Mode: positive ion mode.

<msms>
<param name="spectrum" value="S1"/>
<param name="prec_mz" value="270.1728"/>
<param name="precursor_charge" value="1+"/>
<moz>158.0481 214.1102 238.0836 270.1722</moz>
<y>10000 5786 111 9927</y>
<assignment>"" "C8H16N5S+" "" "C12H24N5S+ precursor"</assignment>
</msms>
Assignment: Tentatively CSc1nc(NC(C)(C)C)nc(NC(C)(C)C)n1 (C12H23N5S, [M+H]+). Likely class: Triazines. Retention time: 8.2 min.
Structure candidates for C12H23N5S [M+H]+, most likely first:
  CSc1nc(NC(C)(C)C)nc(NC(C)(C)C)n1: 51%
  something else: 49%

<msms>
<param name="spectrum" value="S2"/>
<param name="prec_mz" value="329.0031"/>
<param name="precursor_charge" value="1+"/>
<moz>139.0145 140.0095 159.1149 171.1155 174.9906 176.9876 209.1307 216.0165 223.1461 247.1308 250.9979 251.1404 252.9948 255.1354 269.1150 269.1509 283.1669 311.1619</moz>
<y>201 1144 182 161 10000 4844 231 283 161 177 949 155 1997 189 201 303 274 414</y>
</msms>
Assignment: Tentatively Tris(1-chloro-2-propyl)phosphate, CC(CCl)OP(=O)(OC(C)CCl)OC(C)CCl or a related isomer (C9H18Cl3O4P, [M+H]+). The selected precursor is its M+2 isotope peak. Retention time: 8.2 min.

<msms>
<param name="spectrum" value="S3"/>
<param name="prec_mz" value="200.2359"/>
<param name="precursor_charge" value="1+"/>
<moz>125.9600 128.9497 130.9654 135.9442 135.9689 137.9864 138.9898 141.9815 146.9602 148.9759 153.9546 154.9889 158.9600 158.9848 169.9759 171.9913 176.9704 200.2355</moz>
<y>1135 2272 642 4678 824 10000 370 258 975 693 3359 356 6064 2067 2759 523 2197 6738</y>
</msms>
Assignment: Reads as inorganic or metal-containing ion. Retention time: 8.2 min.

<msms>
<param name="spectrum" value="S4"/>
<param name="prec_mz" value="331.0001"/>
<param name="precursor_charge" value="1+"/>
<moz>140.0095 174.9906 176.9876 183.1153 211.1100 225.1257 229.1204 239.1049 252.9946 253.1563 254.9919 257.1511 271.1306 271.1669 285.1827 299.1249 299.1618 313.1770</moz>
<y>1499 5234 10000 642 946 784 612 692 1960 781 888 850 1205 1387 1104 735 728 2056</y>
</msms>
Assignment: No annotation. Retention time: 8.2 min.

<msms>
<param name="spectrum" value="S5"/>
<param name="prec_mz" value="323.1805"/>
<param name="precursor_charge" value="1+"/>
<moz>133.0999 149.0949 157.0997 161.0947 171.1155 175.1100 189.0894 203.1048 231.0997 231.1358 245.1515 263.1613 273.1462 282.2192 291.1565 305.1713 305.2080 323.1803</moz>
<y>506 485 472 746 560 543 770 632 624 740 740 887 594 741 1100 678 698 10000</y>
<assignment>"C10H13+" "C10H13O+" "C12H13+" "C11H13O+" "C13H15+" "C12H15O+" "" "C13H15O2+" "" "C15H19O2+" "C16H21O2+" "C16H23O3+" "" "" "" "" "" "C16H28NaO5+ precursor"</assignment>
</msms>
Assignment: C16H28NaO5+; most likely C16H28O5 as [M+Na]+. No structure assigned. Another ion of the same compound would help confirm this. Retention time: 8.3 min.

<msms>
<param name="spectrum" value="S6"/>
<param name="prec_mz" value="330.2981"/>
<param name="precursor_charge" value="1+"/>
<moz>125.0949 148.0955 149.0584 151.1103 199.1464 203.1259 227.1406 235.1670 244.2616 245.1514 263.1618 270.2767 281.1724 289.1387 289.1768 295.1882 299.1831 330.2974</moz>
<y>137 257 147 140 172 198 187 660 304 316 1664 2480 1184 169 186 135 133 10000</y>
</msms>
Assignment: C19H40NO3+; most likely C19H39NO3 as [M+H]+. No structure assigned. Retention time: 8.3 min.

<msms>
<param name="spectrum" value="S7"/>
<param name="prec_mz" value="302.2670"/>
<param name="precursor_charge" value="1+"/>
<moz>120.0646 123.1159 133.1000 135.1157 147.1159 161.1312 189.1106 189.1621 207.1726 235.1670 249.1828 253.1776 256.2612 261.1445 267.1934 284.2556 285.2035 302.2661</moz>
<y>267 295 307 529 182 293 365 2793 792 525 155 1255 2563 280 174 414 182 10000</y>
<assignment>"C4H10NO3+" "C9H15+" "C10H13+" "C10H15+" "C11H15+" "C12H17+" "" "C14H21+" "C14H23O+" "" "" "" "C16H34NO+" "" "" "C17H34NO2+" "" "C17H36NO3+ precursor"</assignment>
</msms>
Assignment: Likely CCCCCCCCCCCCCNC(C(=O)O)C(C)O or a close isomer (C17H35NO3, [M+H]+). Likely class: Carboxylic acids and derivatives. Retention time: 8.4 min.
Structure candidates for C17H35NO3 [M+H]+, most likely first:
  CCCCCCCCCCCCCNC(C(=O)O)C(C)O: 36%
  something else: 64%

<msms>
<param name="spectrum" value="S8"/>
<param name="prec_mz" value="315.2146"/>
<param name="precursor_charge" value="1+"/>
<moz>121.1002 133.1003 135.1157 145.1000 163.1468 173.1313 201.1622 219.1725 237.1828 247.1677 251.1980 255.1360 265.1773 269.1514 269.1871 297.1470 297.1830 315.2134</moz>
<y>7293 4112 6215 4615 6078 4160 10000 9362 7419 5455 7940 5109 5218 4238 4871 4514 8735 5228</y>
<assignment>"C9H13+" "C10H13+" "C10H15+" "C11H13+" "C12H19+" "C13H17+" "C15H21+" "C15H23O+" "C15H25O2+" "C16H23O2+" "C16H27O2+" "" "C16H25O3+" "" "" "" "" "C17H31O5+ precursor"</assignment>
</msms>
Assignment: C17H31O5+; most likely C17H30O5 as [M+H]+. No structure assigned. Retention time: 8.4 min.

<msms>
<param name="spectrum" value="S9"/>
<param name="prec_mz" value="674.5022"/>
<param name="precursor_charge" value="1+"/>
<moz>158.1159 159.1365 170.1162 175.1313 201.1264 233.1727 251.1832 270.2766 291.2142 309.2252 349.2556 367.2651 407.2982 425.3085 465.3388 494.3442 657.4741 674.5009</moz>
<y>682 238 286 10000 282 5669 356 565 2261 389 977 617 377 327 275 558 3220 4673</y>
<assignment>"C8H16NO2+" "" "" "C9H19O3+" "" "C12H25O4+" "" "C17H36NO+" "C15H31O5+" "" "C18H37O6+" "C18H39O7+" "" "" "" "" "C33H69O12+" "C33H72NO12+ precursor"</assignment>
</msms>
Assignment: Tentatively PPG (11), CC(O)COC(C)COC(C)COC(C)COC(C)COC(C)COC(C)COC(C)COC(C)COC(C)COC(C)CO or a related isomer (C33H68O12, [M+NH4]+). Retention time: 8.4 min.
Structure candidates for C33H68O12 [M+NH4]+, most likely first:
  PPG (11), CC(O)COC(C)COC(C)COC(C)COC(C)COC(C)COC(C)COC(C)COC(C)COC(C)COC(C)CO: 28%
  something else: 72%

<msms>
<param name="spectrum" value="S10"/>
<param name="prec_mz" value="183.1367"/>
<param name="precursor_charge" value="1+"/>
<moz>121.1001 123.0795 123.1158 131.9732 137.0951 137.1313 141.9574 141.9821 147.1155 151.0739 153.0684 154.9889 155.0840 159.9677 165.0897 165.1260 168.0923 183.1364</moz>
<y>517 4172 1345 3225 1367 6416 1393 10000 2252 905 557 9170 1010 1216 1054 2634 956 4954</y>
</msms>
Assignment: Composition C11H19O2+; not identified further. Retention time: 8.4 min.

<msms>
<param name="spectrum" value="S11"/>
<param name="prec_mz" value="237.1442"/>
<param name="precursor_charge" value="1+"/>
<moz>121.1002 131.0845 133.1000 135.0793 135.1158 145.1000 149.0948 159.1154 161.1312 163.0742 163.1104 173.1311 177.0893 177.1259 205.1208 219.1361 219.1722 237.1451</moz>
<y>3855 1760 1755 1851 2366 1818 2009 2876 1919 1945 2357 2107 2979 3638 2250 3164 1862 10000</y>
<assignment>"C9H13+" "C10H11+" "C10H13+" "C9H11O+" "C10H15+" "C11H13+" "C10H13O+" "C12H15+" "C12H17+" "" "C11H15O+" "" "" "C12H17O+" "" "" "" "C12H22NaO3+ precursor"</assignment>
</msms>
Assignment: Best ion formula, uncertain: C12H22NaO3+. Retention time: 8.4 min.

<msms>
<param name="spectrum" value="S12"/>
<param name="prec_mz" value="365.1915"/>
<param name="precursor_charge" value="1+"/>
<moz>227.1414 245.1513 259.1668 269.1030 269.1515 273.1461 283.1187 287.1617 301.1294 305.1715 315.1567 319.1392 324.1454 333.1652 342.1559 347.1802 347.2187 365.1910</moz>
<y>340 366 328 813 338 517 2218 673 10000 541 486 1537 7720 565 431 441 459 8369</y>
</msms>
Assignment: Best ion formula, uncertain: C18H30NaO6+. The call may need more than this one scan. Much of the strong signal is not assigned to this ion. Retention time: 8.5 min.

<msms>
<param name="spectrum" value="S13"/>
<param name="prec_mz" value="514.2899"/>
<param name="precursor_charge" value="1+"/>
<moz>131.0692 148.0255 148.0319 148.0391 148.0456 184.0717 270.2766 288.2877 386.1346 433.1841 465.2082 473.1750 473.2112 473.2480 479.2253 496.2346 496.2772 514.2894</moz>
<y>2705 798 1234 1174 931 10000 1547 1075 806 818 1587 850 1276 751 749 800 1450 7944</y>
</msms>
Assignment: By mass alone: 131.0692 C6H11O3+. Retention time: 8.5 min.

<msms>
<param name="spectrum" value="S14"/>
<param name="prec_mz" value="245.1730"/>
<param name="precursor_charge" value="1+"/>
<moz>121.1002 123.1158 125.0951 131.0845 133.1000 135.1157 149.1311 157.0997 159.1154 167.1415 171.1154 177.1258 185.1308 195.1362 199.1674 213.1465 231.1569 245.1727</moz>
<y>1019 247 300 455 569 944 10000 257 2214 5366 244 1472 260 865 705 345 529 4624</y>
<assignment>"C9H13+" "" "" "C10H11+" "C10H13+" "C10H15+" "C11H17+" "" "C12H15+" "C11H19O+" "" "C12H17O+" "" "C12H19O2+" "C12H23O2+" "" "C12H23O4+" "C13H25O4+ precursor"</assignment>
</msms>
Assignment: Tentatively 12-methoxy-12-oxododecanoic acid, COC(=O)CCCCCCCCCCC(=O)O or a related isomer (C13H24O4, [M+H]+). Retention time: 8.5 min.
Structure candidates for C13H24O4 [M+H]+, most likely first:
  12-methoxy-12-oxododecanoic acid, COC(=O)CCCCCCCCCCC(=O)O: 29%
  Brassylic acid, O=C(O)CCCCCCCCCCCC(=O)O: 7%
  something else: 64%

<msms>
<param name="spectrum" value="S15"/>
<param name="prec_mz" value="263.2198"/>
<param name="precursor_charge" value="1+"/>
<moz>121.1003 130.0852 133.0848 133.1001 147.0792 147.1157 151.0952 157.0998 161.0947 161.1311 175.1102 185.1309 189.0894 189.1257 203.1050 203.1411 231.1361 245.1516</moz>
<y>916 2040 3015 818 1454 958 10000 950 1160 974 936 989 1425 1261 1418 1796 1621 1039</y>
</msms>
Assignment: Best ion formula, uncertain: C14H31O4+. Retention time: 8.5 min.

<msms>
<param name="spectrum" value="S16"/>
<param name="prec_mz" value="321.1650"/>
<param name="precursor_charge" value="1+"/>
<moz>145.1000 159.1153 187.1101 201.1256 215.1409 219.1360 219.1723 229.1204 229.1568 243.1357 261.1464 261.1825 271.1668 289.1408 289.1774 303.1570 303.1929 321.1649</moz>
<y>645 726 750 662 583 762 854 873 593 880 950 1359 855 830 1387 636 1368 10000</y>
<assignment>"C11H13+" "C12H15+" "C13H15O+" "C14H17O+" "C15H19O+" "C14H19O2+" "C15H23O+" "C15H17O2+" "C16H21O+" "C16H19O2+" "C16H21O3+" "" "" "" "" "" "" "C16H26NaO5+ precursor"</assignment>
</msms>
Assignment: Best ion formula, uncertain: C16H26NaO5+. Another ion of the same compound would help confirm this. Retention time: 8.6 min.

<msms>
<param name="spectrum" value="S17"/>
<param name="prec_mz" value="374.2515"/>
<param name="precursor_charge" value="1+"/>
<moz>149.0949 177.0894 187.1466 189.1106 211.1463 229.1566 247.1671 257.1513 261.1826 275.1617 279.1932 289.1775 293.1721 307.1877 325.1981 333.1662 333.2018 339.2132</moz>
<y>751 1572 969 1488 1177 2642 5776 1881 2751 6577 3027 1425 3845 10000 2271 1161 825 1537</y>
<assignment>"C10H13O+" "C11H13O2+" "C14H19+" "C9H17O4+" "C16H19+" "C16H21O+" "C16H23O2+" "C17H21O2+" "C17H25O2+" "C17H23O3+" "C17H27O3+" "C18H25O3+" "C17H25O4+" "C18H27O4+" "C18H29O5+" "" "" "C19H31O5+"</assignment>
</msms>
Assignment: Tentatively dimethyl 6,12-dioxoheptadecanedioate, COC(=O)CCCCC(=O)CCCCCC(=O)CCCCC(=O)OC or a related isomer (C19H32O6, [M+NH4]+). Retention time: 8.6 min.

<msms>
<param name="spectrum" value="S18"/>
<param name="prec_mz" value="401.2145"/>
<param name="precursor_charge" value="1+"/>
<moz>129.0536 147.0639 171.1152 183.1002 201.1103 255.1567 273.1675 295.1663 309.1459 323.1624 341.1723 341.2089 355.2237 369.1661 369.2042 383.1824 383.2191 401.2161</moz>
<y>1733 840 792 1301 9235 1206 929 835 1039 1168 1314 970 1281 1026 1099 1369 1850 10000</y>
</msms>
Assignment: The ion at 201.1103 would be the monomer if this is a proton-bound dimer. Ranked ion formulas (unconfirmed): C20H33O8+ (49% of fragment height). Mass differences fit C6H10O4 to 255.1567. By mass alone: 171.1152 C13H15+, 147.0639 C6H11O4+, 129.0536 C6H9O3+. Retention time: 8.7 min.

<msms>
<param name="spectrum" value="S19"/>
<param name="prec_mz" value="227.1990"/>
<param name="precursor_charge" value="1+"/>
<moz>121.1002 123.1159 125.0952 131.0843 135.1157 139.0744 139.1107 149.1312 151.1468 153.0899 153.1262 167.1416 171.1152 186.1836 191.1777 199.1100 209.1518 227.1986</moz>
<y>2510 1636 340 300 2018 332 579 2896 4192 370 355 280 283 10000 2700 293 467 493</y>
<assignment>"C9H13+" "C9H15+" "" "" "" "" "C9H15O+" "C11H17+" "C11H19+" "" "" "" "" "" "C14H23+" "" "" "C14H27O2+ precursor"</assignment>
</msms>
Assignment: C14H27O2+; most likely C14H26O2 as [M+H]+. No structure assigned. Retention time: 8.7 min.

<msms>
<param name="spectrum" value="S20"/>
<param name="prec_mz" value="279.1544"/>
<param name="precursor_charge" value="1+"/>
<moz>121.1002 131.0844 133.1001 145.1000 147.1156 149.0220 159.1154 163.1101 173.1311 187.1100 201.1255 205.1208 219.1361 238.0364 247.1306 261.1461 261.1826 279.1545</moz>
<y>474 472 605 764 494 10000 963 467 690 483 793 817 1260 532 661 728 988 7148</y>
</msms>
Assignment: No annotation. Retention time: 8.7 min.

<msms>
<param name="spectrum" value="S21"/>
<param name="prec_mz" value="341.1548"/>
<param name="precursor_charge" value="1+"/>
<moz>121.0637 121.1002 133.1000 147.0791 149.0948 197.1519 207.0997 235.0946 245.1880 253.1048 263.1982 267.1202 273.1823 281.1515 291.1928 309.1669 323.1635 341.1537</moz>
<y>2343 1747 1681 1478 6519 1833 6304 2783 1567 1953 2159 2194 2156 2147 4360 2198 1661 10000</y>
<assignment>"C8H9O+" "C9H13+" "C10H13+" "C10H11O+" "C10H13O+" "C12H21O2+" "C12H15O3+" "C13H15O4+" "" "C13H17O5+" "" "C14H19O5+" "" "" "" "" "" "C15H26NaO7+ precursor"</assignment>
</msms>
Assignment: Best ion formula, uncertain: C15H26NaO7+. The call may need more than this one scan. Retention time: 8.8 min.

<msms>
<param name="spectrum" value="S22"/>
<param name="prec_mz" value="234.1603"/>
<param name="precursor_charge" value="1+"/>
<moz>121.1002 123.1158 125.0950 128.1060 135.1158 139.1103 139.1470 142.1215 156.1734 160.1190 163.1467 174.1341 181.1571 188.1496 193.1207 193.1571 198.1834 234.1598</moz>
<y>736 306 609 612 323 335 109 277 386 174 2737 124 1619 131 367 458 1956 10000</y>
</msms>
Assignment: Mass differences fit HCl to 198.1834. By mass alone: 163.1467 C12H19+, 156.1734 C10H22N+, 142.1215 C8H16NO+, 139.1103 C9H15O+, 135.1158 C10H15+, 128.1060 C7H14NO+, 125.0950 C8H13O+, 123.1158 C9H15+, 121.1002 C9H13+. Retention time: 8.8 min.

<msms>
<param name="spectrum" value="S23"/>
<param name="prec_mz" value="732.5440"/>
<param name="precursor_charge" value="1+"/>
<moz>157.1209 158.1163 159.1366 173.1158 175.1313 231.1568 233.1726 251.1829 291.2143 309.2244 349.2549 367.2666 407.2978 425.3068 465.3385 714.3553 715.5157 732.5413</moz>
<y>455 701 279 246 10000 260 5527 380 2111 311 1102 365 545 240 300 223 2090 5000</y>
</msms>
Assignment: Ranked ion formulas (unconfirmed): C40H75N3NaO7+ (95% of fragment height). Mass differences fit NH3 to 715.5157. By mass alone: 158.1163 C8H16NO2+. Retention time: 8.8 min.

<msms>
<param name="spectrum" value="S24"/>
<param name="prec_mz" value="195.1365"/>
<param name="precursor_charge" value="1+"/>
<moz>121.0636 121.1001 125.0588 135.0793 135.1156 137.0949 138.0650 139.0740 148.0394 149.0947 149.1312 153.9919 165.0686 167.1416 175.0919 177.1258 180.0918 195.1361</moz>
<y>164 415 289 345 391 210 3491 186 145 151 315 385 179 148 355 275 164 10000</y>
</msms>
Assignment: C12H19O2+; most likely C12H18O2 as [M+H]+. No structure assigned. Retention time: 8.8 min.

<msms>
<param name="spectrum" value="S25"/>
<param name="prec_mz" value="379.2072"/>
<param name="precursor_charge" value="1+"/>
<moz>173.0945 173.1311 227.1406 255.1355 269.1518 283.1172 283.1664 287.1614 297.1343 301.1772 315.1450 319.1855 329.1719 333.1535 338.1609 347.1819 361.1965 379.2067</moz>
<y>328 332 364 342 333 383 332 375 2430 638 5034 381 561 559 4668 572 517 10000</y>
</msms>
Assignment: Best ion formula, uncertain: C21H31O6+. A better scan would help confirm this. Retention time: 8.9 min.

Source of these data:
Listed for the study as a whole: Synechococcus, environmental samples
Mass spectrometer: Orbitrap Fusion
Preparation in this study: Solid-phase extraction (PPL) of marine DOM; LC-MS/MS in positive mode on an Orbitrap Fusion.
Sample metadata: material: algal extract diluted in marine DOM; method: positive mode MS2, Orbitrap Fusion
Data set: DOM Interlab-LCMS 2021 - lab20
Keywords: DOM, Inter-Lab study
MassIVE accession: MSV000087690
